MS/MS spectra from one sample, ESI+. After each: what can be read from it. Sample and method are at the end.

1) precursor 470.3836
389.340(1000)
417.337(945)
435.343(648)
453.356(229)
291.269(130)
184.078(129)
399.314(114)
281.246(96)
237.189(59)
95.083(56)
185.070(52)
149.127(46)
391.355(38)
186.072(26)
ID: Tentative composition C27H52NO5+. A better scan would help confirm this. Eluted at 1.1 min.

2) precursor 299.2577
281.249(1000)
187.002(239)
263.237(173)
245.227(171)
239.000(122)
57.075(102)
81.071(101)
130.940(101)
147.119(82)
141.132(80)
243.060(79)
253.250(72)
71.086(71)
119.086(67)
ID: Likely formula C18H34O3 ([M+H]+, ion C18H35O3+). A better scan would help confirm this. Estimated probability 0.84. Eluted at 1.1 min.
Annotated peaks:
- 281.249 C18H33O2+
- 263.237 C18H31O+
- 245.227 C18H29+
- 119.086 C9H11+
- 71.086 C5H11+
Possible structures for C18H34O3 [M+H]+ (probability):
- FA 18:1+1O, CCCCCCCCC1OC1CCCCCCCC(=O)O: 0.25
- 12-Oxooctadecanoic acid, CCCCCCC(=O)CCCCCCCCCCC(=O)O: 0.11
- 10-Oxooctadecanoic acid, CCCCCCCCC(=O)CCCCCCCCC(=O)O: 0.06
- other: 0.58

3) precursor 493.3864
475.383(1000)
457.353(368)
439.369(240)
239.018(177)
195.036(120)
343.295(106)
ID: Composition C30H53O5+; not identified further. A better scan would help confirm this. Eluted at 1.3 min.

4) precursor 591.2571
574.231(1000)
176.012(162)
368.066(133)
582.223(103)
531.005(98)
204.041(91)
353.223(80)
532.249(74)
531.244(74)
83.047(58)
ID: Losses from the precursor: NH3 to 574.231. Formula: undetermined. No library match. Eluted at 1.3 min.

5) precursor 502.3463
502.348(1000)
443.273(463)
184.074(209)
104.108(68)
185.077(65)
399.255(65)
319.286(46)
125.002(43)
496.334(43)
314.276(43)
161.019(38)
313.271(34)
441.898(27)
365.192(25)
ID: Losses from the precursor: C3H9N to 443.273. Fragments with one fitting formula: 104.108 C5H14NO+. Formula: undetermined. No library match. Eluted at 1.6 min.

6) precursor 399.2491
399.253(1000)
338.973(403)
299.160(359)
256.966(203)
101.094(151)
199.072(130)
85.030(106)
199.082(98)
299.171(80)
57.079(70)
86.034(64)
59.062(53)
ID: Tentative composition C18H40O7P+. Eluted at 1.2 min.

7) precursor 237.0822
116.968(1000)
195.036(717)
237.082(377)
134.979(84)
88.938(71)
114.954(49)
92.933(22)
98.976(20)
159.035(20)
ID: Likely calcium adduct ion: CaC8H21O3S+. Estimated probability 0.93. Eluted at 1.0 min.

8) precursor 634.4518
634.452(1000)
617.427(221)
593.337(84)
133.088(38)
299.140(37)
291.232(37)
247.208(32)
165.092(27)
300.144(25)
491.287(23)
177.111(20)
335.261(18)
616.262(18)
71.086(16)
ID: Likely Nonoxynol-9, CCCCCCCCCc1ccc(OCCOCCOCCOCCOCCOCCOCCOCCOCCO)cc1 (C33H60O10, [M+NH4]+). Estimated probability 0.75. Eluted at 1.5 min.
Annotated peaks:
- 634.452 C33H64NO10+ precursor
- 617.427 C33H61O10+
- 491.287 C24H43O10+ (*c1ccc(OCCOCCOCCOCCOCCOCCOCCOCCOCCO)cc1)
- 300.144 C14H22NO6+
- 291.232 C19H31O2+ (*CCOCCOc1ccc(CCCCCCCCC)cc1)
- 165.092 C10H13O2+
- 71.086 C5H11+ (*CCCCC)
Possible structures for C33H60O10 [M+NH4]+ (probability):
- Nonoxynol-9, CCCCCCCCCc1ccc(OCCOCCOCCOCCOCCOCCOCCOCCOCCO)cc1: 0.75
- other: 0.25

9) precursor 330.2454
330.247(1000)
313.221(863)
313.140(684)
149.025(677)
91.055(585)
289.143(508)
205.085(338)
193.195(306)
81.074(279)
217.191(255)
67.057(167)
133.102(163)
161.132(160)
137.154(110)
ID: Fragments with one fitting formula: 91.055 C7H7+. Often a marker: 91.055 (benzyl or tropylium); isomers are possible. Formula: undetermined. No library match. Eluted at 1.1 min.

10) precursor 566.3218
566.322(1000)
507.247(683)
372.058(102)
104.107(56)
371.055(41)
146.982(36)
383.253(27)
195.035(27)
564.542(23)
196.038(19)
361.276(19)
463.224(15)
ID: Likely formula C28H50NO7P ([M+Na]+, ion C28H50NNaO7P+). Likely class: Glycerophospholipids. Estimated probability 0.97. Eluted at 1.3 min.
Annotated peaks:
- 566.322 C28H50NNaO7P+ precursor
- 507.247 C25H41NaO7P+
- 146.982 C2H5NaO4P+
- 104.107 C5H14NO+

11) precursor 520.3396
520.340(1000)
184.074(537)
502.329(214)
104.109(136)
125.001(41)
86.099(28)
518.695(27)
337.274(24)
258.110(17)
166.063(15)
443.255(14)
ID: A weak lead: LPC 18:2, C26H50NO7P, [M+H]+. Estimated probability 0.58. Eluted at 1.4 min.
Annotated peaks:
- 520.340 C26H51NO7P+ precursor
- 502.329 C26H49NO6P+
- 337.274 C21H37O3+
- 184.074 C5H15NO4P+
- 125.001 C2H6O4P+

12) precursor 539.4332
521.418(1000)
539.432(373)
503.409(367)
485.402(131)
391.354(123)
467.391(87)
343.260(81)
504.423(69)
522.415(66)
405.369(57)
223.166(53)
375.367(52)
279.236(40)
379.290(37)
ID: Tentative composition C32H59O6+. A better scan would help confirm this. Eluted at 1.6 min.

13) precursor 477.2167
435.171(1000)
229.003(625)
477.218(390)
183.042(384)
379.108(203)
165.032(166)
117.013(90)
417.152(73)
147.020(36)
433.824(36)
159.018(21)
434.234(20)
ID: Tentative composition C22H39O7P2+. Likely class: Benzene and substituted derivatives. Estimated probability 0.74. Eluted at 1.7 min.
Annotated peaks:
- 477.218 C22H39O7P2+ precursor
- 435.171 C19H33O7P2+
- 379.108 C15H25O7P2+
- 229.003 C5H11O6P2+
- 165.032 C5H10O4P+

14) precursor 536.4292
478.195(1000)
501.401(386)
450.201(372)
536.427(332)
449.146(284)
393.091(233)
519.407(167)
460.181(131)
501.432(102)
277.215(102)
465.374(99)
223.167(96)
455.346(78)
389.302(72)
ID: Tentative composition C32H58NO5+. A better scan would help confirm this. Some main peaks are unassigned, so the spectrum may be mixed. Eluted at 1.2 min.

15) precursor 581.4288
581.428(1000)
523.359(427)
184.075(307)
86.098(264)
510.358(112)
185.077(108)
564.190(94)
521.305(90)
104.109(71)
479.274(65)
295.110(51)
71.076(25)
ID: Tentative composition C29H62N2O7P+. A better scan would help confirm this. Eluted at 1.7 min.

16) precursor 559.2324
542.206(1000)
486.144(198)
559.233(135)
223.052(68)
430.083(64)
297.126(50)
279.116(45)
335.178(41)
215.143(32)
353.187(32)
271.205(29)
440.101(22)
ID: Losses from the precursor: NH3 to 542.206. Formula: undetermined. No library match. Eluted at 1.5 min.

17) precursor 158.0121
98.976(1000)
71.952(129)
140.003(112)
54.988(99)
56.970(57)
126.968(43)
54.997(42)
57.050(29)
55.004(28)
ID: Likely inorganic or metal-containing ion. Estimated probability 0.80. Eluted at 1.1 min.

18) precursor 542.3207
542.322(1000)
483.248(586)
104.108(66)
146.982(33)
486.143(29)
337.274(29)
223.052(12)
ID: Likely formula C26H50NO7P ([M+Na]+, ion C26H50NNaO7P+). Likely class: Glycerophospholipids. Estimated probability 0.95. Eluted at 1.4 min.
Annotated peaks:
- 542.322 C26H50NNaO7P+ precursor
- 483.248 C23H41NaO7P+
- 337.274 C21H37O3+
- 146.982 C2H5NaO4P+

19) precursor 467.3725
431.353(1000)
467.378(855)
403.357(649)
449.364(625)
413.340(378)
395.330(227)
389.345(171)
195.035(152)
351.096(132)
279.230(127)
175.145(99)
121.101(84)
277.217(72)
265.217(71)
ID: Losses from the precursor: H2O to 449.364, 2 H2O to 431.353, CH2O2 + H2O to 403.357. Tentative formulas, best first: C28H51O5+ 0.96. The first would be C28H50O5 as [M+H]+. Under C28H51O5+: assigned ions: 449.364 C28H49O4+, 431.353 C28H47O3+, 403.357 C27H47O2+, 395.330 C28H43O+, 277.217 C18H29O2+, 265.217 C17H29O2+, 121.101 C9H13+. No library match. Eluted at 1.1 min.

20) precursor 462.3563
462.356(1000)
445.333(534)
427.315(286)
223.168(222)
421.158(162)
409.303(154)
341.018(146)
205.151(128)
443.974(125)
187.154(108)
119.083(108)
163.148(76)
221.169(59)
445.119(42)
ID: Composition C28H48NO4+; not identified further. Eluted at 1.3 min.

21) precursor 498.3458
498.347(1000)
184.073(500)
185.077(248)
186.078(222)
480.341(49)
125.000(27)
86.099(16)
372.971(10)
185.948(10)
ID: Composition C24H51NO7P+; not identified further. Likely class: Glycerophospholipids. What was isolated is the M+2 isotope of that ion. Estimated probability 0.93. Eluted at 1.5 min.

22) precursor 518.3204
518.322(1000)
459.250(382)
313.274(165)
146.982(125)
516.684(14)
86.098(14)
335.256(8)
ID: A weak lead: LPC 16:0, C24H50NO7P, [M+Na]+. Estimated probability 0.64. Eluted at 1.5 min.
Annotated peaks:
- 518.322 C24H50NNaO7P+ precursor
- 459.250 C21H41NaO7P+
- 313.274 C19H37O3+
- 146.982 C2H5NaO4P+

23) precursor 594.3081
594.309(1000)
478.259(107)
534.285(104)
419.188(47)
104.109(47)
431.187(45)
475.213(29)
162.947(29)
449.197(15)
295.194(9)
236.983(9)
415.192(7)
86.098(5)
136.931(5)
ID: Tentative formulas, best first: C29H49NNaO8S+ 0.13. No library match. Eluted at 1.6 min.

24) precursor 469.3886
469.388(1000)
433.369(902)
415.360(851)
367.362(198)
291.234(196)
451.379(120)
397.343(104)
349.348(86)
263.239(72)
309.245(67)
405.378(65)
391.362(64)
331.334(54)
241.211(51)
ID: Losses from the precursor: H2O to 451.379, 2 H2O to 433.369. Formula: undetermined. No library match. Eluted at 1.6 min.

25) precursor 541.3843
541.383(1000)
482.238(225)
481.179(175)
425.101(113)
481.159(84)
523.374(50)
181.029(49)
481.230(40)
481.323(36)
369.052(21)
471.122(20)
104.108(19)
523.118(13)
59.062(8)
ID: Losses from the precursor: H2O to 523.374. Fragments with one fitting formula: 104.108 C5H14NO+. Formula: undetermined. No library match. Eluted at 1.1 min.

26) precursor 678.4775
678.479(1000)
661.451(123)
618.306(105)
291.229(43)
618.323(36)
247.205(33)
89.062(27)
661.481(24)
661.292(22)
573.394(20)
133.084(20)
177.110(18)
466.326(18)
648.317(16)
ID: Composition C35H68NO11+; not identified further. A better scan would help confirm this. Eluted at 1.4 min.

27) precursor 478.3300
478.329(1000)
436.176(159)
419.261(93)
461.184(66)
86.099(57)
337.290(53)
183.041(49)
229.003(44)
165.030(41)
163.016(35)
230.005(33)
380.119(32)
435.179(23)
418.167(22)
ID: Tentative composition C24H49NO6P+. Eluted at 1.6 min.

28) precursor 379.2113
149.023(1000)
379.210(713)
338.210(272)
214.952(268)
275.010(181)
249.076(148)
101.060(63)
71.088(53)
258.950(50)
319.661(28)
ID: Tentative composition C21H31O6+. Likely class: Benzene and substituted derivatives. Estimated probability 0.59. Eluted at 1.2 min.
Annotated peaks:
- 379.210 C21H31O6+ precursor
- 338.210 C19H30O5+•
- 249.076 C13H13O5+
- 149.023 C8H5O3+
- 101.060 C5H9O2+

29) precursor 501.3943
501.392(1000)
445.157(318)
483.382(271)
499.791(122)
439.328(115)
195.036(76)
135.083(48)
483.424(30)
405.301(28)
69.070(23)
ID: Tentative composition C32H53O4+. A better scan would help confirm this. Eluted at 1.1 min.

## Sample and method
Source given for the study: Homo sapiens/Rattus norvegicus
Method: QTOF positive mode
Study: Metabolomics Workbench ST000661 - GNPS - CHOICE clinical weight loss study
Tags: Metabolomics Workbench, ST000661, MS analysis
MassIVE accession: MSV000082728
